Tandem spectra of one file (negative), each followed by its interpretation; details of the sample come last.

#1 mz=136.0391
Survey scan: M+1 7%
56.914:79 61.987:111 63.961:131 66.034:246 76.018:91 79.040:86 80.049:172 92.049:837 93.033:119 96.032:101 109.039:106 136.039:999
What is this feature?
Tentative composition C7H6NO2-. Estimated probability 0.89. It comes off at 8.4 min. Energy setting: 35.
Peaks: m/z 66.034 C4H4N- loss of C3H2O2; m/z 80.049 C5H6N- loss of C2O2; m/z 92.049 C6H6N- loss of CO2; m/z 93.033 C6H5O- loss of HNCO; m/z 136.039 C7H6NO2- (precursor)

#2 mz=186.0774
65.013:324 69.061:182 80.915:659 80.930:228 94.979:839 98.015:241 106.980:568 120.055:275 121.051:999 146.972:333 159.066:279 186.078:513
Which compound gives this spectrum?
Formula: undetermined. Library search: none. It comes off at 8.4 min. Energy setting: 35.

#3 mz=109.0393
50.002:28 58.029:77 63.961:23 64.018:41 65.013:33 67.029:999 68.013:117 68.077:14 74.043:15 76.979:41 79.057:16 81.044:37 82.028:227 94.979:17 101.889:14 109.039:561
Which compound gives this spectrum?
Precursor loses HCN to 82.028, C2H2O to 67.029. Low-mass fragments fit 82.028 C4H4NO-. Formula: undetermined. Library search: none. It comes off at 8.4 min. Energy setting: 35.

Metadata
Instrument: Q Exactive
Study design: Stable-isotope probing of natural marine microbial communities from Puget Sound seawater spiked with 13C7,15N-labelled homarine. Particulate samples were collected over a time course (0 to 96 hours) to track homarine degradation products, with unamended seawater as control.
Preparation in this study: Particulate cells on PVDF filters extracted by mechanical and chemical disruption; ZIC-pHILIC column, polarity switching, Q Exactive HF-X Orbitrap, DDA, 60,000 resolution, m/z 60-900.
Latitude and longitude as deposited: 48.15 N, 123.01 W
Dose: 90 nM
Setting: Puget Sound seawater, 8 m depth, summer
Treatment: 13C7,15N-labelled homarine
Material: marine particulate matter on filter
Time: 48 hours
Method: HILIC negative mode DDA
Title: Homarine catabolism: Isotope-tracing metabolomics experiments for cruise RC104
